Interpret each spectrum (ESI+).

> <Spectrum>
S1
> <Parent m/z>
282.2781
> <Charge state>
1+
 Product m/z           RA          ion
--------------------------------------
     95.0855          113 C7H11+ (C11H25NO lost)
     97.1011          157 C7H13+ (C11H23NO lost)
    100.0756           69 C5H10NO+ (C13H26 lost)
    109.1011           85 C8H13+ (C10H23NO lost)
    111.0803           60 C7H11O+ (C11H25N lost)
    111.1168          115 C8H15+ (C10H21NO lost)
    114.0912          110 C6H12NO+ (C12H24 lost)
    121.1011           82 C9H13+ (C9H23NO lost)
    123.1166           56 C9H15+ (C9H21NO lost)
    125.0959           51 C8H13O+ (C10H23N lost)
    128.1068           96 C7H14NO+ (C11H22 lost)
    135.1167          125 C10H15+ (C8H21NO lost)
    139.1115           49 C9H15O+ (C9H21N lost)
    142.1224           64 C8H16NO+ (C10H20 lost)
    149.1323          119 C11H17+ (C7H19NO lost)
    156.1380           51 C9H18NO+ (C9H18 lost)
    163.1479           78
    177.1635           54
    191.1790           46
    247.2416          368 C18H31+ (H2O + NH3 lost)
    265.2522          329 C18H33O+ (NH3 lost)
    282.2787         1000  precursor
$$$$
Tentatively the lipid FA 18:1 amide (C18H35NO, [M+H]+). (p = 0.53). Retention 33.4 min.

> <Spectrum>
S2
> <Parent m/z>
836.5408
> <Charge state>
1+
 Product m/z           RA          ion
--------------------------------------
    271.1790           11
    400.2003           27
    552.0916           28
    570.3467           29
    618.4304          217 C29H65NO10P+
    651.6030         1000 C45H79O2+ (CNO8P lost)
    652.3396           19
    653.6553           11
    680.4902           11
    695.4847           78
    713.6863           27
    719.6440           13
    738.7537           43
    749.6353           87
    750.4210           10
    777.4938           96
    792.7740           11
    793.5527           79
    800.6638           50
    804.6884           31
    818.6040          133
    827.7133           13
$$$$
Likely the lipid PS 40:6 (C46H78NO10P, [M+H]+). This scan alone may not settle the call. (p = 0.87). Retention 33.4 min.

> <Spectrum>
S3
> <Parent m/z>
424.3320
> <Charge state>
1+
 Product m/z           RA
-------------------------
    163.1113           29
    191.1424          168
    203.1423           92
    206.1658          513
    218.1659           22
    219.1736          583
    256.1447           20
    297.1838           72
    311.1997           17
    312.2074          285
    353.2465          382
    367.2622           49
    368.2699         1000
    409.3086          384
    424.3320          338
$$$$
Neutral losses: C4H8 to 368.2699. Formula candidates: C27H42N3O+, score 0.15; C25H47NO2P+, score 0.15. Retention 33.5 min.

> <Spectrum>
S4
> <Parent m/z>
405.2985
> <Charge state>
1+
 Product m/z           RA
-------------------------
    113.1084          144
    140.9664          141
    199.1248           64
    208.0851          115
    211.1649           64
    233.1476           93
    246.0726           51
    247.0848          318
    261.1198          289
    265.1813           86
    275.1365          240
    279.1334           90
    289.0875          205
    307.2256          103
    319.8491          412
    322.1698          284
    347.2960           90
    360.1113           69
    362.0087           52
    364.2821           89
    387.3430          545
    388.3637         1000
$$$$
Ion formula probably C25H41O4+. This scan alone may not settle the call. Some main peaks are unassigned, so the spectrum may be mixed. Retention 33.6 min.

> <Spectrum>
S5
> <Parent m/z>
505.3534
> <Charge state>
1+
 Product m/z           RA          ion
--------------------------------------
    108.0442           22
    166.0416           12
    178.0414           34
    204.0569          100 C12H11ClN+
    206.0728           34
    220.0759           19
    222.0674           10
    233.0836          104 C13H14ClN2+
    249.0784           21
    348.3261           20
    366.3358           13
    404.2710           11
    406.2865           26
    416.2950           20
    451.3676           22
    469.3334          154 C30H46ClN2+ (2 H2O lost)
    470.3176           63 C30H45ClNO+ (H2O + NH3 lost)
    487.3442         1000 C30H48ClN2O+ (H2O lost)
    488.3276           38
    505.3540           52  precursor
$$$$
Ion formula probably C30H50ClN2O2+. Another ion of the same compound would help confirm this. (p = 0.58). Retention 33.6 min.

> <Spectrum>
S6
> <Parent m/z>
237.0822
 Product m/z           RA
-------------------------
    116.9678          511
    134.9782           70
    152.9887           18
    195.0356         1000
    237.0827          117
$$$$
Likely calcium adduct ion: CaC8H21O3S+. (p = 0.93). Retention 33.7 min.

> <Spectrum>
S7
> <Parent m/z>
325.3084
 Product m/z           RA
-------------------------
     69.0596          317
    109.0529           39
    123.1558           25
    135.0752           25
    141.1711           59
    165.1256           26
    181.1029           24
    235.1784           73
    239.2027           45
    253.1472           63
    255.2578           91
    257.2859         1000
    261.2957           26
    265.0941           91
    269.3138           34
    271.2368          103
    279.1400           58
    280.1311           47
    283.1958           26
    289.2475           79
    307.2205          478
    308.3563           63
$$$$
Ion formula probably C21H41O2+. This scan alone may not settle the call. Retention 33.8 min.

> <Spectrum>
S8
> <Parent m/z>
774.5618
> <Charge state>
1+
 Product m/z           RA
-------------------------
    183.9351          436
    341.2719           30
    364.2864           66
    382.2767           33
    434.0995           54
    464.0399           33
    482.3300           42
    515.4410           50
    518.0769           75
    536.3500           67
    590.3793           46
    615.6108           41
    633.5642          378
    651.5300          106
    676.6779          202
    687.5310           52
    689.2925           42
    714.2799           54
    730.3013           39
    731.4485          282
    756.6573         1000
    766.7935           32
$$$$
Ion formula probably C42H81NO9P+. This scan alone may not settle the call. Some main peaks are unassigned, so the spectrum may be mixed. Retention 33.9 min.

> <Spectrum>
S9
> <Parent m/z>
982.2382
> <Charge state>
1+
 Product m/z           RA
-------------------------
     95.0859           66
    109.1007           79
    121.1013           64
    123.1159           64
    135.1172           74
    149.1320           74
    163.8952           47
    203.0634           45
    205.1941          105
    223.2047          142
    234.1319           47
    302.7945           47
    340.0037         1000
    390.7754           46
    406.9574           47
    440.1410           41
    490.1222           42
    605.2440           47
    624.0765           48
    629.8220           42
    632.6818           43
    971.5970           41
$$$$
Small ions: 149.1320 C11H17+, 135.1172 C10H15+, 123.1159 C9H15+, 121.1013 C9H13+, 109.1007 C8H13+, 95.0859 C7H11+. Retention 33.9 min.

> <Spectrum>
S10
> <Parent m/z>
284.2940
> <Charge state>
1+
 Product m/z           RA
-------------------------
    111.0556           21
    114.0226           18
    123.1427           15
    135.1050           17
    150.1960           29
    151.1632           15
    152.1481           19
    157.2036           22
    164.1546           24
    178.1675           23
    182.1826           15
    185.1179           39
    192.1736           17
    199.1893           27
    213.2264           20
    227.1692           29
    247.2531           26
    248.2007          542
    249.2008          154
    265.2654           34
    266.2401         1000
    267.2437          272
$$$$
Ion formula probably C18H38NO+. Some main peaks are unassigned, so the spectrum may be mixed. Retention 34.0 min.

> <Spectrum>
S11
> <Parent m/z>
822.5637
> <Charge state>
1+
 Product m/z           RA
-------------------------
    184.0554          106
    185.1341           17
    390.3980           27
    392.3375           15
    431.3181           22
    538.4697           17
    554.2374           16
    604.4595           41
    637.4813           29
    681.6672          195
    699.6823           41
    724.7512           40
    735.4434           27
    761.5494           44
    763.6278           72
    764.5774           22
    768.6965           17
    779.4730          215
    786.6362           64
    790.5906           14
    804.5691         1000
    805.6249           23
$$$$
Ion formula probably C46H81NO9P+. This scan alone may not settle the call. Some main peaks are unassigned, so the spectrum may be mixed. Retention 34.0 min.

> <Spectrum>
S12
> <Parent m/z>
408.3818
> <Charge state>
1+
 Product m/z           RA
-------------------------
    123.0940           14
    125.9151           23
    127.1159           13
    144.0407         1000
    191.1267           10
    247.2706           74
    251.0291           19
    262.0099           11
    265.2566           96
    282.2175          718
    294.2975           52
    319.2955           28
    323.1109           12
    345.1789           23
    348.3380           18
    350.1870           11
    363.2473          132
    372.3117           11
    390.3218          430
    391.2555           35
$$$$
The ion is C26H50NO2+. This scan alone may not settle the call. Some main peaks are unassigned, so the spectrum may be mixed. Retention 34.0 min.

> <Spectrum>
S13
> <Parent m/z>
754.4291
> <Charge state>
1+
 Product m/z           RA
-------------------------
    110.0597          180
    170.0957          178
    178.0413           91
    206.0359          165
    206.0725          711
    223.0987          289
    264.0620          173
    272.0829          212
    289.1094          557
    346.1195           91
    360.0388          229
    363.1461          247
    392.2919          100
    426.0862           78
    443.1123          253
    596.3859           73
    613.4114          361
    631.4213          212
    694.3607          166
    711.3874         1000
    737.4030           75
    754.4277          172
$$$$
Neutral losses: C2H8NO4P to 613.4114. Small ions: 170.0957 C12H12N+, 110.0597 C6H8NO+. Retention 34.0 min.

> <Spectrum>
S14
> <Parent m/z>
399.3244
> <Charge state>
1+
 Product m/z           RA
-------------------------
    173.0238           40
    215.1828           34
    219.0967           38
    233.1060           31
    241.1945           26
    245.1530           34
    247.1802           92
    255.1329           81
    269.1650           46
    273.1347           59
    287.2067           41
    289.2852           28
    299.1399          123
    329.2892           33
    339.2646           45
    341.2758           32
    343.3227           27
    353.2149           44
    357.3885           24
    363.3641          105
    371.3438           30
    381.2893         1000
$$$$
Ion formula probably C27H43O2+. This scan alone may not settle the call. Some main peaks are unassigned, so the spectrum may be mixed. Retention 34.1 min.

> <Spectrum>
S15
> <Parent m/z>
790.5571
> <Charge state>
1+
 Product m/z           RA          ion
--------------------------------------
    184.0777          271
    406.3434           84 C22H49NO3P+
    414.3400           79
    450.2966           91 C22H45NO6P+
    465.4099          278
    504.2650          158
    507.2303          104
    605.6217         1000 C41H81O2+ (CNO8P lost)
    648.4534          106
    649.5515          957 C37H78O6P+ (C5H3NO4 lost)
    650.2001          126
    667.5791          426
    692.6970          146
    693.4377           98
    704.3593           93
    731.2920           91
    747.5558          955 C41H80O9P+ (HNCO lost)
    758.5221          115
    759.6208          124
    769.6121           87
    772.4674          694
    773.6472          190
$$$$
Ion formula probably C42H81NO10P+. (p = 0.76). Retention 34.1 min.

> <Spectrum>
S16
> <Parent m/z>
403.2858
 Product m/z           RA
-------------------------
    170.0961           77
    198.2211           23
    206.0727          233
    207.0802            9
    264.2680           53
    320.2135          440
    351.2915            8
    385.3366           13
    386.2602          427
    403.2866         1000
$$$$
Neutral losses: NH3 to 386.2602. Formula candidates: C25H40ClN2+, score 0.53. If right, neutral C25H39ClN2, [M+H]+. Under C25H40ClN2+: fragments: 386.2602 C25H37ClN+, 320.2135 C20H31ClN+, 264.2680 C18H34N+, 206.0727 C12H13ClN+, 198.2211 C13H28N+, 170.0961 C12H12N+. Retention 34.1 min.

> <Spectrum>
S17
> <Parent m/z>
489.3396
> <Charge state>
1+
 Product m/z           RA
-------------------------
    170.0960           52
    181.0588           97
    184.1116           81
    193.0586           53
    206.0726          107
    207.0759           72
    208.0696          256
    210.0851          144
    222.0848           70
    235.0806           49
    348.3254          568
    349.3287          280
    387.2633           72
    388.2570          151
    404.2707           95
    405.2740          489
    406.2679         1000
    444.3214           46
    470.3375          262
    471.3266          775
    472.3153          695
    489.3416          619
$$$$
Neutral losses: NH3 to 472.3153. Small ions: 170.0960 C12H12N+. Retention 34.2 min.

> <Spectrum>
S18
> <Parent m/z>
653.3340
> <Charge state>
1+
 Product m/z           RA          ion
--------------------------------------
    117.0098          531
    147.0202          123   C5H8O3P+
    165.0307           52  C5H10O4P+
    189.0307          197  C7H10O4P+
    211.0514          102 C10H12O3P+
    215.0829           42 C10H16O3P+
    241.0618          191 C11H14O4P+
    245.0931          436 C11H18O4P+
    259.0123           80 C6H13O7P2+
    267.1140           45 C14H20O3P+
    297.1246           72 C15H22O4P+
    323.1763          232 C18H28O3P+
    335.0439           59 C12H17O7P2+
    353.1870          632 C19H30O4P+
    361.0954          154 C15H23O6P2+
    369.1814           71 C19H30O5P+
    383.1972          340 C20H32O5P+
    391.1060          564 C16H25O7P2+
    401.2076          156
    417.1584          246 C19H31O6P2+
    447.1688         1000 C20H33O7P2+
    653.3353          472  precursor
$$$$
Ion formula probably C34H55O8P2+. (p = 0.57). Retention 34.4 min.

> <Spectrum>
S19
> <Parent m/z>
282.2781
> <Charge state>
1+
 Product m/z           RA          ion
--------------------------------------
     95.0854           95 C7H11+ (C11H25NO lost)
     97.1010          167 C7H13+ (C11H23NO lost)
    100.0755           71 C5H10NO+ (C13H26 lost)
    109.1010           89 C8H13+ (C10H23NO lost)
    111.0803           60 C7H11O+ (C11H25N lost)
    111.1166          107 C8H15+ (C10H21NO lost)
    114.0911          120 C6H12NO+ (C12H24 lost)
    121.1009           84 C9H13+ (C9H23NO lost)
    123.1165           58 C9H15+ (C9H21NO lost)
    125.0958           60 C8H13O+ (C10H23N lost)
    128.1067          100 C7H14NO+ (C11H22 lost)
    135.1165          132 C10H15+ (C8H21NO lost)
    139.1113           53 C9H15O+ (C9H21N lost)
    142.1223           70 C8H16NO+ (C10H20 lost)
    149.1321          117 C11H17+ (C7H19NO lost)
    156.1380           50 C9H18NO+ (C9H18 lost)
    163.1477           77
    177.1633           57
    191.1788           44
    247.2414          363 C18H31+ (H2O + NH3 lost)
    265.2520          327 C18H33O+ (NH3 lost)
    282.2785         1000  precursor
$$$$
Tentatively the lipid FA 18:1 amide (C18H35NO, [M+H]+). (p = 0.51). Retention 34.5 min.

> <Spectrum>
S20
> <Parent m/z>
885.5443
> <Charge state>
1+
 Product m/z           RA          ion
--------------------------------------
    267.1801           13
    285.2385           28
    341.2369          156
    423.2348           14
    526.3732           19
    527.3721           16
    552.4886           11
    602.2342           14
    625.5406         1000  C38H73O6+
    626.5151           18
    676.6167           14
    700.4164           50
    798.5730          146
    800.5078           24
    826.7062           22
    827.6134           13
    841.4567           10
    842.4561           12
    854.6910           12
    867.5399          124 C47H80O12P+ (H2O lost)
    868.6810           25
$$$$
Ion C47H82O13P+, likely [M+H]+ of C47H81O13P; structure open. Likely class: Glycerophospholipids. This scan alone may not settle the call. (p = 0.91). Retention 34.6 min.

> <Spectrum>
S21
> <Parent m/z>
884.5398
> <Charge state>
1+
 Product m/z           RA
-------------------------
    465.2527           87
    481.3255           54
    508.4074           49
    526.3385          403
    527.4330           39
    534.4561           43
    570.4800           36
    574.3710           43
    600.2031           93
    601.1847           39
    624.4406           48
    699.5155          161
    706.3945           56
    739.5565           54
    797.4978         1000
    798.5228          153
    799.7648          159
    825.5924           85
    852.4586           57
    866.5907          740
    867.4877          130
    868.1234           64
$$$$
Ion formula probably C50H79NO10P+. This scan alone may not settle the call. Retention 34.6 min.

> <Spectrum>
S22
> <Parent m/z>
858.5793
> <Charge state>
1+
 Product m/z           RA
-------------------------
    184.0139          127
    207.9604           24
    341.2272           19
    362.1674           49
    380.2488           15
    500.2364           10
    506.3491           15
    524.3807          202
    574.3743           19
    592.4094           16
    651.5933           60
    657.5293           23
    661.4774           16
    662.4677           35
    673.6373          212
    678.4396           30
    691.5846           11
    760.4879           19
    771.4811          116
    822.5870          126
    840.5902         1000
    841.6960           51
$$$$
Ion formula probably C46H85NO11P+. This scan alone may not settle the call. Retention 34.7 min.

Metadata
Source: Mus musculus
Instrument: LTQ Orbitrap Velos
Preparation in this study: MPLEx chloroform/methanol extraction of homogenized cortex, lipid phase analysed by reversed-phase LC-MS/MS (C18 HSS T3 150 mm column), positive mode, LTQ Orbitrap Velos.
Extract: MPLEx chloroform/methanol, lipid phase
Time: 1 days
Strain: C57BL/6J
Treatment: wild-type West Nile virus
Method: LC-MS/MS lipidomics, positive mode, C18 150 mm
Material: brain cortex
Title: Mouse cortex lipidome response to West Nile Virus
